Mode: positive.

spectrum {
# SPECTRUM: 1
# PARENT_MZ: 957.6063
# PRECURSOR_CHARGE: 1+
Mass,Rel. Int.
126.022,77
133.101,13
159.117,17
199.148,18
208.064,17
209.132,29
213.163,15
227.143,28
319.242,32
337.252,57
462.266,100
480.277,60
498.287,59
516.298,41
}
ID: Fragments with one fitting formula: 159.117 C12H15+, 133.101 C10H13+. Retention time: 5.6 min.

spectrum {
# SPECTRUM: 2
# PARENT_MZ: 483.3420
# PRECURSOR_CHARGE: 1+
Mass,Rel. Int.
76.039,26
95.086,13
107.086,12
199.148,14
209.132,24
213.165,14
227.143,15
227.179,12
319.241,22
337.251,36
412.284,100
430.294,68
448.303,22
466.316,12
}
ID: Tentatively glycocholic acid, CC(CCC(=O)NCC(=O)O)C1CCC2C3C(O)CC4CC(O)CCC4(C)C3CC(O)C12C (C26H43NO6, [M+NH4]+). Class: Steroids and steroid derivatives. (p = 0.70). Retention time: 5.7 min.
Chance of each structure for C26H43NO6 [M+NH4]+: glycocholic acid, CC(CCC(=O)NCC(=O)O)C1CCC2C3C(O)CC4CC(O)CCC4(C)C3CC(O)C12C (0.70) | glycohyocholic acid, CC(CCC(=O)NCC(=O)O)C1CCC2C3C(O)C(O)C4CC(O)CCC4(C)C3CCC12C (0.06) | CC(CCC(=O)NCC(=O)O)C1CCC2C3(O)CCC4CC(O)CCC4(C)C3CC(O)C12C (0.03) | something else (0.21)
Assigned peaks: 466.316 C26H44NO6+ | 430.294 C26H40NO4+ | 412.284 C26H38NO3+ | 319.241 C24H31+ | 227.179 C17H23+ | 227.143 C16H19O+ | 209.132 C16H17+ | 199.148 C15H19+ | 107.086 C8H11+ | 95.086 C7H11+ | 76.039 C2H6NO2+

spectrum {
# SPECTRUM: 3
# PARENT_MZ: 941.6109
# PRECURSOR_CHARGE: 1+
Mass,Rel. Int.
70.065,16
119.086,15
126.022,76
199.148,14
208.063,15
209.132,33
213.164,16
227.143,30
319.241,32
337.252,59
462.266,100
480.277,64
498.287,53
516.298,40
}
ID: Fragments with one fitting formula: 119.086 C9H11+, 70.065 C4H8N+. Commonly read as 70.065 (proline immonium), though other structures fit. Retention time: 5.8 min.

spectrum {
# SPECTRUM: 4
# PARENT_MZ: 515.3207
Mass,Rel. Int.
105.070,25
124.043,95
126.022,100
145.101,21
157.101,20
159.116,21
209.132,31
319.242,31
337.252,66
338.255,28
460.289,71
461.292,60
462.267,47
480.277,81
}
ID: Tentatively CC(CCC(=O)NCCS(C)(=O)=O)C1CCC2C3C(O)CC4CC(O)CCC4(C)C3CC(O)C12C or a related isomer (C27H47NO6S, [M+H]+). Class: Steroids and steroid derivatives. What was isolated is the M+1 isotope of that ion. (p = 0.51). Retention time: 5.8 min.

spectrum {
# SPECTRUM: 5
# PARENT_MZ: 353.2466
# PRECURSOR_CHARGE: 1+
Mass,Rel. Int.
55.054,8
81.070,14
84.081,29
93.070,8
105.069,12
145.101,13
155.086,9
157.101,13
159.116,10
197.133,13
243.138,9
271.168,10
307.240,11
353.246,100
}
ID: Neutral losses: CH2O2 to 307.240. Fragments with one fitting formula: 159.116 C12H15+, 157.101 C12H13+, 155.086 C12H11+, 145.101 C11H13+, 105.069 C8H9+, 93.070 C7H9+, 84.081 C5H10N+, 81.070 C6H9+, 55.054 C4H7+. Commonly read as 84.081 (lysine or pipecolate immonium), though other structures fit. Retention time: 5.9 min.

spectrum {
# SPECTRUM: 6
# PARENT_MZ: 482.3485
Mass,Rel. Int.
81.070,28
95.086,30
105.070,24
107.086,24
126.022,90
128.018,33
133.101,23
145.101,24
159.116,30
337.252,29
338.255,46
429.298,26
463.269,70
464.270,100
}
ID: Composition C27H48NO6+; not identified further. Class: Steroids and steroid derivatives. This scan alone may not settle the call. (p = 0.92). Retention time: 5.9 min.
Assigned peaks: 429.298 C27H41O4+ | 338.255 C16H36NO6+ | 337.252 C24H33O+ | 159.116 C12H15+ | 145.101 C11H13+ | 133.101 C10H13+ | 107.086 C8H11+ | 105.070 C8H9+ | 95.086 C7H11+ | 81.070 C6H9+

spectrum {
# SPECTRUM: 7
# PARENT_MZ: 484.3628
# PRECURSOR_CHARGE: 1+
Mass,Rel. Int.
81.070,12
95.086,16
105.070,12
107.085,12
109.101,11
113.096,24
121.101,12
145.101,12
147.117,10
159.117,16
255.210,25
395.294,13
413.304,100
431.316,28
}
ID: Likely CC(CCCC(CO)C(=O)O)C1CCC2C3C(O)CC4CC(O)CCC4(C)C3CC(O)C12C or a close isomer (C27H46O6, [M+NH4]+). Class: Steroids and steroid derivatives. (p = 0.84). Retention time: 6.0 min.
Chance of each structure for C27H46O6 [M+NH4]+: CC(CCC(O)C(C)C(=O)O)C1CCC2C3C(O)CC4CC(O)CCC4(C)C3CC(O)C12C (0.09) | CC(CCCC(CO)C(=O)O)C1CCC2C3C(O)CC4CC(O)CCC4(C)C3CC(O)C12C (0.08) | CC(CCCC(C)C1CCC2C3C(O)CC4CC(O)CC(O)C4(C)C3CC(O)C12C)C(=O)O (0.03) | something else (0.80)
Assigned peaks: 431.316 C27H43O4+ | 413.304 C27H41O3+ | 395.294 C27H39O2+ | 255.210 C19H27+ | 159.117 C12H15+ | 147.117 C11H15+ | 145.101 C11H13+ | 121.101 C9H13+ | 113.096 C7H13O+ | 109.101 C8H13+ | 107.085 C8H11+ | 105.070 C8H9+ | 95.086 C7H11+ | 81.070 C6H9+

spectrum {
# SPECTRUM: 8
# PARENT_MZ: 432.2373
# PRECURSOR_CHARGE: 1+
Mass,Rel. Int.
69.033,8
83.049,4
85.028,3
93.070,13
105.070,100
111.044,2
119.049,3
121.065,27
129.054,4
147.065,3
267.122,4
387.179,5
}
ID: Tentative composition C24H34NO6+. (p = 0.85). Retention time: 6.0 min.
Assigned peaks: 387.179 C22H27O6+ | 267.122 C14H19O5+ | 129.054 C6H9O3+ | 121.065 C8H9O+ | 105.070 C8H9+ | 93.070 C7H9+ | 69.033 C4H5O+

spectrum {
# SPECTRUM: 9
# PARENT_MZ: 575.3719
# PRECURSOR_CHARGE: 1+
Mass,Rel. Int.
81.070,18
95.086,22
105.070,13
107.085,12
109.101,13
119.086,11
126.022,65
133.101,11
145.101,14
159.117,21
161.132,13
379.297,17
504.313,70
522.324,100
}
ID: Tentatively CC(CCCC(C)C1CCC2C3C(O)CC4CC(O)CCC4(C)C3CC(O)C12C)C(=O)NCCS(=O)(=O)O or a related isomer (C29H51NO7S, [M+NH4]+). Class: Steroids and steroid derivatives. (p = 0.52). Retention time: 6.0 min.
Chance of each structure for C29H51NO7S [M+NH4]+: CC(CCCC(C)C1CCC2C3C(O)CC4CC(O)CCC4(C)C3CC(O)C12C)C(=O)NCCS(=O)(=O)O (0.27) | CC(CCCC(C)C1CCC2C3C(O)CC4CC(O)CC(O)C4(C)C3CCC12C)C(=O)NCCS(=O)(=O)O (0.03) | something else (0.70)
Assigned peaks: 522.324 C29H48NO5S+ | 504.313 C29H46NO4S+ | 379.297 C22H39N2O3+ | 161.132 C12H17+ | 159.117 C12H15+ | 145.101 C11H13+ | 133.101 C10H13+ | 126.022 C2H8NO3S+ | 119.086 C9H11+ | 109.101 C8H13+ | 107.085 C8H11+ | 105.070 C8H9+ | 95.086 C7H11+ | 81.070 C6H9+

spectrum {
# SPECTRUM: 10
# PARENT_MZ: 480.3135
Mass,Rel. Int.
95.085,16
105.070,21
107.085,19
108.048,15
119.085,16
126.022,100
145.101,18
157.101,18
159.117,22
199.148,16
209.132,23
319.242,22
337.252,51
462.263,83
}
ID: Likely formula C27H45NO4S ([M+H]+, ion C27H46NO4S+). Class: Steroids and steroid derivatives. This scan alone may not settle the call. (p = 0.81). Retention time: 6.1 min.
Chance of each structure for C27H45NO4S [M+H]+: CSCCNC(=O)CCC(C)C1CCC2C3C(O)CC4CC(O)CCC4(C)C3CC(=O)C12C (in silico) (0.18) | something else (0.82)
Assigned peaks: 337.252 C24H33O+ | 319.242 C24H31+ | 209.132 C16H17+ | 199.148 C15H19+ | 159.117 C12H15+ | 157.101 C12H13+ | 145.101 C11H13+ | 126.022 C2H8NO3S+ | 119.085 C9H11+ | 108.048 C3H10NOS+ | 107.085 C8H11+ | 105.070 C8H9+ | 95.085 C7H11+

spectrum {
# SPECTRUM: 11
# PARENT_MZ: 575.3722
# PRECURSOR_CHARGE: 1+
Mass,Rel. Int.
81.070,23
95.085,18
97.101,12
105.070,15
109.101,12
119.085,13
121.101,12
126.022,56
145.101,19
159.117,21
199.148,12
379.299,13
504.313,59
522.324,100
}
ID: Tentatively CC(CCCC(C)C1CCC2C3C(O)CC4CC(O)CCC4(C)C3CC(O)C12C)C(=O)NCCS(=O)(=O)O or a related isomer (C29H51NO7S, [M+NH4]+). Class: Steroids and steroid derivatives. (p = 0.52). Retention time: 6.1 min.
Chance of each structure for C29H51NO7S [M+NH4]+: CC(CCCC(C)C1CCC2C3C(O)CC4CC(O)CCC4(C)C3CC(O)C12C)C(=O)NCCS(=O)(=O)O (0.27) | CC(CCCC(C)C1CCC2C3C(O)CC4CC(O)CC(O)C4(C)C3CCC12C)C(=O)NCCS(=O)(=O)O (0.03) | something else (0.70)
Assigned peaks: 522.324 C29H48NO5S+ | 504.313 C29H46NO4S+ | 199.148 C15H19+ | 159.117 C12H15+ | 145.101 C11H13+ | 126.022 C2H8NO3S+ | 121.101 C9H13+ | 119.085 C9H11+ | 109.101 C8H13+ | 105.070 C8H9+ | 97.101 C7H13+ | 95.085 C7H11+ | 81.070 C6H9+

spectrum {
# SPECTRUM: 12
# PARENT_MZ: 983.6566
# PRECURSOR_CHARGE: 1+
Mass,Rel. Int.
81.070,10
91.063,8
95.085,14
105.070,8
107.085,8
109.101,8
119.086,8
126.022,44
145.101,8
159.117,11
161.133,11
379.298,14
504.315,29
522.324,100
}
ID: Tentative composition C56H91N2O12+. This ion alone may not settle the call. (p = 0.72). Retention time: 6.1 min.
Assigned peaks: 504.315 C25H46NO9+ | 379.298 C27H39O+ | 161.133 C12H17+ | 159.117 C12H15+ | 145.101 C11H13+ | 119.086 C9H11+ | 109.101 C8H13+ | 107.085 C8H11+ | 105.070 C8H9+ | 95.085 C7H11+ | 81.070 C6H9+

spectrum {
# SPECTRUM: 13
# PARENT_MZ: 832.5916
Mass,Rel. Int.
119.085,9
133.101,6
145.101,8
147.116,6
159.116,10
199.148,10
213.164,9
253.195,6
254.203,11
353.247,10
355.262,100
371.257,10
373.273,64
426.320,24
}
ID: Tentative composition C48H82NO10+. This scan alone may not settle the call. (p = 0.81). Retention time: 6.1 min.
Assigned peaks: 426.320 C24H44NO5+ | 373.273 C24H37O3+ | 371.257 C24H35O3+ | 355.262 C24H35O2+ | 353.247 C24H33O2+ | 254.203 C19H26+• | 253.195 C19H25+ | 213.164 C16H21+ | 199.148 C15H19+ | 159.116 C12H15+ | 147.116 C11H15+ | 145.101 C11H13+ | 133.101 C10H13+ | 119.085 C9H11+

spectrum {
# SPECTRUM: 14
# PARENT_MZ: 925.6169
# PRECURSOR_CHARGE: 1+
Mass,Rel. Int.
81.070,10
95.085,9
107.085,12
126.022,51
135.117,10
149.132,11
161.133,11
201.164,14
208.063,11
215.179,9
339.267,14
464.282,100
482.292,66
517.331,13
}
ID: Fragments with one fitting formula: 161.133 C12H17+, 149.132 C11H17+, 135.117 C10H15+, 107.085 C8H11+, 95.085 C7H11+, 81.070 C6H9+. Retention time: 6.2 min.

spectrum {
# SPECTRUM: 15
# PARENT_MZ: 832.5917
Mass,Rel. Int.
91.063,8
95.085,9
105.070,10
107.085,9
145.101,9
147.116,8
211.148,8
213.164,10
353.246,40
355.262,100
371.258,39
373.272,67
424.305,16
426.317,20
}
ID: Likely formula C48H78O10 ([M+NH4]+, ion C48H82NO10+). Class: Steroids and steroid derivatives. (p = 0.80). Retention time: 6.2 min.
Assigned peaks: 424.305 C24H42NO5+ | 373.272 C24H37O3+ | 371.258 C24H35O3+ | 355.262 C24H35O2+ | 353.246 C24H33O2+ | 213.164 C16H21+ | 211.148 C16H19+ | 147.116 C11H15+ | 145.101 C11H13+ | 107.085 C8H11+ | 105.070 C8H9+ | 95.085 C7H11+

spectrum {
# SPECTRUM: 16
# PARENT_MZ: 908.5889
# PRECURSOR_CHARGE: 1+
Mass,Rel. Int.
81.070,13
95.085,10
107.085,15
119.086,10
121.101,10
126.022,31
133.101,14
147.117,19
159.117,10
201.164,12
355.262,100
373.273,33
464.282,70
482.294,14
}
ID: Fragments with one fitting formula: 159.117 C12H15+, 147.117 C11H15+, 133.101 C10H13+, 121.101 C9H13+, 119.086 C9H11+, 107.085 C8H11+, 95.085 C7H11+, 81.070 C6H9+. Retention time: 6.2 min.

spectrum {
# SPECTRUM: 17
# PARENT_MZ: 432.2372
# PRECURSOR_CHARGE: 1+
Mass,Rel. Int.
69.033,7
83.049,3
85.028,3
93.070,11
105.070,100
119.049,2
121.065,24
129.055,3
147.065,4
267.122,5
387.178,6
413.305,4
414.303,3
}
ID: Tentative composition C24H34NO6+. (p = 0.85). Retention time: 6.2 min.
Assigned peaks: 387.178 C22H27O6+ | 267.122 C14H19O5+ | 121.065 C8H9O+ | 105.070 C8H9+ | 93.070 C7H9+ | 69.033 C4H5O+

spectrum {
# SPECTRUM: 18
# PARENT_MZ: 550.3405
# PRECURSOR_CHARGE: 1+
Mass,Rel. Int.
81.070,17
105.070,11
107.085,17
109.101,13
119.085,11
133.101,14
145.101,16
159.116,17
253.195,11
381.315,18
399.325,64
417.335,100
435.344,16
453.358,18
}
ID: Composition C27H52NO8S+; not identified further. Retention time: 6.3 min.

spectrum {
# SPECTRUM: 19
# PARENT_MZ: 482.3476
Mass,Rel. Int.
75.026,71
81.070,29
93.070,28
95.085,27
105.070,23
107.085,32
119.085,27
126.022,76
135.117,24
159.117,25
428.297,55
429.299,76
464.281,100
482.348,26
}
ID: Likely formula C27H44O6 ([M+NH4]+, ion C27H48NO6+). Class: Steroids and steroid derivatives. (p = 0.72). Retention time: 6.3 min.
Assigned peaks: 482.348 C27H48NO6+ precursor | 429.299 C27H41O4+ | 159.117 C12H15+ | 135.117 C10H15+ | 119.085 C9H11+ | 107.085 C8H11+ | 105.070 C8H9+ | 95.085 C7H11+ | 93.070 C7H9+ | 81.070 C6H9+

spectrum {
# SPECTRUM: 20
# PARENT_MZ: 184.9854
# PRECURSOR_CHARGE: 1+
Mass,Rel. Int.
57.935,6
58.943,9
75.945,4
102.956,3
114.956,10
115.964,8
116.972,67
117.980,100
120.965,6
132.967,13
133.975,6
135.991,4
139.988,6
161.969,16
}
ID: Reads as inorganic or metal-containing ion. (p = 0.80). Retention time: 6.3 min.

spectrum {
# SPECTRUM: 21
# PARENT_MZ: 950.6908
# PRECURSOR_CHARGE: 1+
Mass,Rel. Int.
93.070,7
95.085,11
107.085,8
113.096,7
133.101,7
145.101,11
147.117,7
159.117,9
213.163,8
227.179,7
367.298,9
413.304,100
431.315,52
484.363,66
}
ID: Likely CC(CCCC(CO)C(=O)O)C1CCC2C3C(O)CC4CC(O)CCC4(C)C3CC(O)C12C or a close isomer (C27H46O6, [2M+NH4]+). Class: Steroids and steroid derivatives. This ion alone may not settle the call. (p = 0.73). Retention time: 6.4 min.
Assigned peaks: 484.363 C27H50NO6+ | 431.315 C27H43O4+ | 413.304 C27H41O3+ | 367.298 C26H39O+ | 227.179 C17H23+ | 213.163 C16H21+ | 159.117 C12H15+ | 147.117 C11H15+ | 145.101 C11H13+ | 133.101 C10H13+ | 113.096 C7H13O+ | 107.085 C8H11+ | 95.085 C7H11+ | 93.070 C7H9+

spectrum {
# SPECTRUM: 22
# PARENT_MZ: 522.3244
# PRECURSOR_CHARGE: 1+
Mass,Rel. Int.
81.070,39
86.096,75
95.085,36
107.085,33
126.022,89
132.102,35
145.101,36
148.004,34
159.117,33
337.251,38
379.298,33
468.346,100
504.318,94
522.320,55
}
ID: Fragments with one fitting formula: 159.117 C12H15+, 145.101 C11H13+, 132.102 C6H14NO2+, 107.085 C8H11+, 95.085 C7H11+, 86.096 C5H12N+, 81.070 C6H9+. Commonly read as 86.096 (leucine or isoleucine immonium), though other structures fit. Retention time: 6.4 min.

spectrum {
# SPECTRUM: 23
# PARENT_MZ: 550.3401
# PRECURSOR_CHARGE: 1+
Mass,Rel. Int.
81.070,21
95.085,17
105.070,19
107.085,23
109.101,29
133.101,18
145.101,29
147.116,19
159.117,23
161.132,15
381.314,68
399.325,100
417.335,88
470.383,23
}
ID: Composition C27H52NO8S+; not identified further. Class: Steroids and steroid derivatives. (p = 0.99). Retention time: 6.4 min.
Assigned peaks: 470.383 C27H52NO5+ | 161.132 C12H17+ | 159.117 C12H15+ | 147.116 C11H15+ | 145.101 C11H13+ | 133.101 C10H13+ | 109.101 C8H13+ | 107.085 C8H11+ | 105.070 C8H9+ | 95.085 C7H11+ | 81.070 C6H9+

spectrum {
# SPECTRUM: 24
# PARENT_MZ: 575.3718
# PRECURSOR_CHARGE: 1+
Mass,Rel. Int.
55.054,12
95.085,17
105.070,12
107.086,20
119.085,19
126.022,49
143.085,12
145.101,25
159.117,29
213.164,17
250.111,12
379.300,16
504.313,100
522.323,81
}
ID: Tentatively CC(CCCC(C)C1CCC2C3C(O)CC4CC(O)CCC4(C)C3CC(O)C12C)C(=O)NCCS(=O)(=O)O or a related isomer (C29H51NO7S, [M+NH4]+). Class: Steroids and steroid derivatives. (p = 0.52). Retention time: 6.4 min.
Chance of each structure for C29H51NO7S [M+NH4]+: CC(CCCC(C)C1CCC2C3C(O)CC4CC(O)CCC4(C)C3CC(O)C12C)C(=O)NCCS(=O)(=O)O (0.27) | CC(CCCC(C)C1CCC2C3C(O)CC4CC(O)CC(O)C4(C)C3CCC12C)C(=O)NCCS(=O)(=O)O (0.03) | something else (0.70)
Assigned peaks: 522.323 C29H48NO5S+ | 504.313 C29H46NO4S+ | 250.111 C10H20NO4S+ | 213.164 C16H21+ | 159.117 C12H15+ | 145.101 C11H13+ | 143.085 C11H11+ | 126.022 C2H8NO3S+ | 119.085 C9H11+ | 107.086 C8H11+ | 105.070 C8H9+ | 95.085 C7H11+ | 55.054 C4H7+

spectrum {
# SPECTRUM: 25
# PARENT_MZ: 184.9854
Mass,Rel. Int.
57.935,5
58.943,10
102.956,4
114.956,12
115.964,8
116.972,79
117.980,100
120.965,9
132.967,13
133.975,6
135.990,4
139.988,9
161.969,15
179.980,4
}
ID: Reads as inorganic or metal-containing ion. (p = 0.80). Retention time: 6.4 min.

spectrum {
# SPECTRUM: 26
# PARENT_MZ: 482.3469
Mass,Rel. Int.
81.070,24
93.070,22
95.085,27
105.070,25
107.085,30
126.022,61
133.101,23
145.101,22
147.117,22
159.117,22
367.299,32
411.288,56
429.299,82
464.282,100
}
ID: Likely formula C27H44O6 ([M+NH4]+, ion C27H48NO6+). Class: Steroids and steroid derivatives. (p = 0.75). Retention time: 6.4 min.
Assigned peaks: 429.299 C27H41O4+ | 411.288 C27H39O3+ | 367.299 C26H39O+ | 159.117 C12H15+ | 147.117 C11H15+ | 145.101 C11H13+ | 133.101 C10H13+ | 107.085 C8H11+ | 105.070 C8H9+ | 95.085 C7H11+ | 93.070 C7H9+ | 81.070 C6H9+

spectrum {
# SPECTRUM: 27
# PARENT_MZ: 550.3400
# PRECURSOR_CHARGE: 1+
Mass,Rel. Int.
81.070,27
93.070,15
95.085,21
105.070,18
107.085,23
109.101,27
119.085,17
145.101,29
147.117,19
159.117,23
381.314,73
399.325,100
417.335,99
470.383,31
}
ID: Composition C27H52NO8S+; not identified further. Class: Steroids and steroid derivatives. (p = 0.99). Retention time: 6.4 min.
Assigned peaks: 470.383 C27H52NO5+ | 159.117 C12H15+ | 147.117 C11H15+ | 145.101 C11H13+ | 119.085 C9H11+ | 109.101 C8H13+ | 107.085 C8H11+ | 105.070 C8H9+ | 95.085 C7H11+ | 93.070 C7H9+ | 81.070 C6H9+

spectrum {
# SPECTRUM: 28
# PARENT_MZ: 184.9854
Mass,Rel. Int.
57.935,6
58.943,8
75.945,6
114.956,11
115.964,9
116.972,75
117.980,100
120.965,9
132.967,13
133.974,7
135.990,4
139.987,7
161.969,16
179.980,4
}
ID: Reads as inorganic or metal-containing ion. (p = 0.80). Retention time: 6.5 min.

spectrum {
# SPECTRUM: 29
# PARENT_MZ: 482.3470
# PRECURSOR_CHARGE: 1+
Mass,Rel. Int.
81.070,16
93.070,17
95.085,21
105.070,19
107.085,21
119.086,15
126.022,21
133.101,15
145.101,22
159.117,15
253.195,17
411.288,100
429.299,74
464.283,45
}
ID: Likely formula C27H44O6 ([M+NH4]+, ion C27H48NO6+). Class: Steroids and steroid derivatives. (p = 0.75). Retention time: 6.5 min.
Assigned peaks: 429.299 C27H41O4+ | 411.288 C27H39O3+ | 253.195 C19H25+ | 159.117 C12H15+ | 145.101 C11H13+ | 133.101 C10H13+ | 119.086 C9H11+ | 107.085 C8H11+ | 105.070 C8H9+ | 95.085 C7H11+ | 93.070 C7H9+ | 81.070 C6H9+

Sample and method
Species: Mus musculus
Acquired on: Q Exactive
Preparation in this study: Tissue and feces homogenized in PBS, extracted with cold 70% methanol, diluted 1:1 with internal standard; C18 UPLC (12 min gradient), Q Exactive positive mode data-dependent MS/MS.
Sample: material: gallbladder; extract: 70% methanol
Project: BAAT knockout mouse metabolome
